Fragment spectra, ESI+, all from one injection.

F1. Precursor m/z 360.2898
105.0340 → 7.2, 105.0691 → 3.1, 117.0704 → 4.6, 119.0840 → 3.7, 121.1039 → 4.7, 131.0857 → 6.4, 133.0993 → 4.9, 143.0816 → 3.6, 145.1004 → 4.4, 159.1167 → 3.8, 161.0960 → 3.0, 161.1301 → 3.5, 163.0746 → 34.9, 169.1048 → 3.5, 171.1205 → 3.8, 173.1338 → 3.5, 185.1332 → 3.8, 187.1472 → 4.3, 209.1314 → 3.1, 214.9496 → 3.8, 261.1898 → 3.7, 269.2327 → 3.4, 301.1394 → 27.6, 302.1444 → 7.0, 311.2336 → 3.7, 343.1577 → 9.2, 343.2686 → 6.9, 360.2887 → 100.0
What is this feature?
Best ion formula, uncertain: C23H38NO2+. This scan alone may not settle the call. tR 230 s.

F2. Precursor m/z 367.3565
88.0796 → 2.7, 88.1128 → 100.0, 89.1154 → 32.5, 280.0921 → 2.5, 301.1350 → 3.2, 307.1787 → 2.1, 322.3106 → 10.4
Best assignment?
Best ion formula, uncertain: C24H47O2+. tR 216 s.

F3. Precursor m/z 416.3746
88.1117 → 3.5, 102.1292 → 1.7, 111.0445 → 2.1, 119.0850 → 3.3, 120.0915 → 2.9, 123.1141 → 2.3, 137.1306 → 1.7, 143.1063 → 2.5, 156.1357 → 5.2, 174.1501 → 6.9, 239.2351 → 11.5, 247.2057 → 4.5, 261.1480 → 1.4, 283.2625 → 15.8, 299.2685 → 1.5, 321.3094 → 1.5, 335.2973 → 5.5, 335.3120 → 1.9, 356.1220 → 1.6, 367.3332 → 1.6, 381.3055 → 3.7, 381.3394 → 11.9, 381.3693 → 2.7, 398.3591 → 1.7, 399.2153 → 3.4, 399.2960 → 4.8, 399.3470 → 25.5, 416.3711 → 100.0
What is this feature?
Best ion formula, uncertain: C24H50NO4+. Confidence 0.66. tR 218 s.
Fragment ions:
  416.3711: precursor
  399.3470: C24H47O4+ (loss of NH3)
  381.3394: C24H45O3+ (loss of H2O + NH3)
  335.2973: C22H39O2+ (loss of C2H11NO2)
  283.2625: C18H35O2+
  174.1501: C9H20NO2+
  143.1063: C8H15O2+
  119.0850: C9H11+
  111.0445: C6H7O2+
  88.1117: C5H14N+
Structure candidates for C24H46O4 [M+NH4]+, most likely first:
  Dilauroyl peroxide, CCCCCCCCCCCC(=O)OOC(=O)CCCCCCCCCCC, p=27%
  2-octadecanoyloxyhexanoic acid, CCCCCCCCCCCCCCCCCC(=O)OC(CCCC)C(=O)O, p=3%
  something else, p=70%

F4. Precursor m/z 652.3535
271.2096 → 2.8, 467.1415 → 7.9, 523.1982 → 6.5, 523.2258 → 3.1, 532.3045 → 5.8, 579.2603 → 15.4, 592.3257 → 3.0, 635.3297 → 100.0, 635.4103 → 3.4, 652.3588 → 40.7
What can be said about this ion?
Best ion formula, uncertain: C34H56NO7P2+. Confidence 0.57. tR 230 s.
Fragment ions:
  652.3588: precursor
  635.3297: C34H53O7P2+ (loss of NH3)
  579.2603: C30H45O7P2+ (loss of C4H11N)
  523.1982: C26H37O7P2+
  467.1415: C22H29O7P2+

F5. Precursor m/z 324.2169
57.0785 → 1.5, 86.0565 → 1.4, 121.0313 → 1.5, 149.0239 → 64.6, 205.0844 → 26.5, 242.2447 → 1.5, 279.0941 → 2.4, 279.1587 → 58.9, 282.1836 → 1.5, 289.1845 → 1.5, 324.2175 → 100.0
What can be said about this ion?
Best ion formula, uncertain: C18H30NO4+. This scan alone may not settle the call. Confidence 0.82. tR 228 s.
Fragment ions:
  324.2175: precursor
  279.1587: C16H23O4+ (loss of C2H7N)
  149.0239: C8H5O3+

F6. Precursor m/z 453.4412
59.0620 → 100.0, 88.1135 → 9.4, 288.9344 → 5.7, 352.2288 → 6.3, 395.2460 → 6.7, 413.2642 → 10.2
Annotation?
Best ion formula, uncertain: C28H57N2O2+. Another ion of the same compound would help confirm this. tR 229 s.

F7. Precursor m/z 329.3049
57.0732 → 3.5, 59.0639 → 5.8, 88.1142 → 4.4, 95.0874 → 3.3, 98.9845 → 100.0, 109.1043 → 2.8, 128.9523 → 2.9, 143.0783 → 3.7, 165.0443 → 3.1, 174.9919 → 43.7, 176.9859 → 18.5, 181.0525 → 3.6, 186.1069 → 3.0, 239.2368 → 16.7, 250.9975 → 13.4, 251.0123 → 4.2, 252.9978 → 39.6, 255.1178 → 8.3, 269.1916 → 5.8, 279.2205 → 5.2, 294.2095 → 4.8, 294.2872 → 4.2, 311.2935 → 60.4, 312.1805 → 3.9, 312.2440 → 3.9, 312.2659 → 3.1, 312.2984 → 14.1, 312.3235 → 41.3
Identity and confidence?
C20H41O3+; most likely C20H40O3 as [M+H]+. No structure assigned. tR 238 s.

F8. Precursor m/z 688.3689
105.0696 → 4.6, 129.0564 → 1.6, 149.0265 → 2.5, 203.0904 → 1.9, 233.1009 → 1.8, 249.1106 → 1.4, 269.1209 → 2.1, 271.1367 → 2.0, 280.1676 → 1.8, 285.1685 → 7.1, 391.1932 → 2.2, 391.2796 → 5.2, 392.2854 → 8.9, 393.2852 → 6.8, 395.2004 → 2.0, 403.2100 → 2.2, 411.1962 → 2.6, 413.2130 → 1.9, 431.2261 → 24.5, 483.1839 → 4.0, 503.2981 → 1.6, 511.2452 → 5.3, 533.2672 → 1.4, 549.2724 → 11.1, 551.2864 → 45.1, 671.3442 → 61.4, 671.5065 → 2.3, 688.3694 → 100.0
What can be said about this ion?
Losses from the precursor: NH3 to 671.3442. Fragments with one fitting formula: 105.0696 C8H9+. tR 219 s.

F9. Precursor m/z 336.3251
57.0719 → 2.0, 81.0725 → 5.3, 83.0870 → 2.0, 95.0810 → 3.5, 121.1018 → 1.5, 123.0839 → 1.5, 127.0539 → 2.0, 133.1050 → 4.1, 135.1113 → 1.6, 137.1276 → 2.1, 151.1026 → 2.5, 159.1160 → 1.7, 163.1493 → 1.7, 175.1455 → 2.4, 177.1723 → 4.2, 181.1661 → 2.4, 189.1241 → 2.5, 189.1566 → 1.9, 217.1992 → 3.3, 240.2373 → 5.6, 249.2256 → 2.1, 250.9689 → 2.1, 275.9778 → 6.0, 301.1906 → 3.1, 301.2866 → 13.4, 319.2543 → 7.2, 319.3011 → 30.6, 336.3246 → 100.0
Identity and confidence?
Best ion formula, uncertain: C22H42NO+. tR 235 s.

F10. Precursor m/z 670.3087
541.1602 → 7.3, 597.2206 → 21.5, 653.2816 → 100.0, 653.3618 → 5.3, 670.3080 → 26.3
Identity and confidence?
Losses from the precursor: NH3 to 653.2816. Tentative formulas, best first: C50H40NO+ (score 0.11, explains 85%). tR 226 s.

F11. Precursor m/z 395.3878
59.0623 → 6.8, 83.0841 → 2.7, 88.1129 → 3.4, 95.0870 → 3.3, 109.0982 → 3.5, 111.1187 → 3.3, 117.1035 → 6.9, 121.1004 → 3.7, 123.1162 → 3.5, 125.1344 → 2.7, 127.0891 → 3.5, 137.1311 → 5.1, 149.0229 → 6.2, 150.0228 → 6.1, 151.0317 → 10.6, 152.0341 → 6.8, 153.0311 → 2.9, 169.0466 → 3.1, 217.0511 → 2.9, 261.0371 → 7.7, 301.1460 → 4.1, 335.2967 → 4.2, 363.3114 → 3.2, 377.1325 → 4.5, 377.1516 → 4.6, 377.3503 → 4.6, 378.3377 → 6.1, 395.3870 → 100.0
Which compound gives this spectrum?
Best ion formula, uncertain: C26H51O2+. This scan alone may not settle the call. tR 231 s.

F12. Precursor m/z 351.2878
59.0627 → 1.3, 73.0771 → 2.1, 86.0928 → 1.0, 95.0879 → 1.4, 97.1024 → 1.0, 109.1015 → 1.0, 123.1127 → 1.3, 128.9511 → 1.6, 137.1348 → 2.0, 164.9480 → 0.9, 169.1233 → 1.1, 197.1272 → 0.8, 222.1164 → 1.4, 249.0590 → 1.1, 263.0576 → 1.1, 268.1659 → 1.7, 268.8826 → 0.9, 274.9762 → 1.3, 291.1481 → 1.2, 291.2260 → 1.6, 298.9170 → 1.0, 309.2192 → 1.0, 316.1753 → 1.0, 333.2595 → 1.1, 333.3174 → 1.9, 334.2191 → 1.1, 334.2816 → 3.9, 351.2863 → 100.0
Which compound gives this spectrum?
Best ion formula, uncertain: C20H40NaO3+. Another ion of the same compound would help confirm this. tR 239 s.

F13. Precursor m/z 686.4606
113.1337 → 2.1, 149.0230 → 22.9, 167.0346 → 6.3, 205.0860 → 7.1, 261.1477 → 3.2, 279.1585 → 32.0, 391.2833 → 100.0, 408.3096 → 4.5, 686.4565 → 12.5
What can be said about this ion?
Best ion formula, uncertain: C40H64NO8+. Another ion of the same compound would help confirm this. Confidence 0.85. tR 225 s.
Fragment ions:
  686.4565: precursor
  408.3096: C24H42NO4+
  391.2833: C24H39O4+
  279.1585: C16H23O4+
  205.0860: C12H13O3+
  167.0346: C8H7O4+
  149.0230: C8H5O3+

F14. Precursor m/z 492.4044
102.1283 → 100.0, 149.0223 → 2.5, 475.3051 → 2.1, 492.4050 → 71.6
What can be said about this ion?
Best ion formula, uncertain: C30H54NO4+. Confidence 0.75. tR 234 s.
Fragment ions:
  492.4050: precursor
  102.1283: C6H16N+

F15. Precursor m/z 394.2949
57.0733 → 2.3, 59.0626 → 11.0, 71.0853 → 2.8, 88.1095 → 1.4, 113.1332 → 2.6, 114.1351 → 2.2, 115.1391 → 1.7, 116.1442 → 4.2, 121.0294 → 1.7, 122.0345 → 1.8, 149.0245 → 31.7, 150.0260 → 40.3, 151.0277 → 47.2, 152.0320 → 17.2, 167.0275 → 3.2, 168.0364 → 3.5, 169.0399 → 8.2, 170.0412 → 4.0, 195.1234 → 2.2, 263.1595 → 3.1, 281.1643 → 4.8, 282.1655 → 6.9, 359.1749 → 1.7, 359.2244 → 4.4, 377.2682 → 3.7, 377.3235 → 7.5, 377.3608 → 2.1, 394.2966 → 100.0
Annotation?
Fragments with one fitting formula: 116.1442 C7H18N+, 113.1332 C8H17+, 71.0853 C5H11+. tR 231 s.

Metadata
Organism: Mus musculus
Time: 24 weeks of age
Strain: C57BL/6
Material: sciatic nerve
Treatment: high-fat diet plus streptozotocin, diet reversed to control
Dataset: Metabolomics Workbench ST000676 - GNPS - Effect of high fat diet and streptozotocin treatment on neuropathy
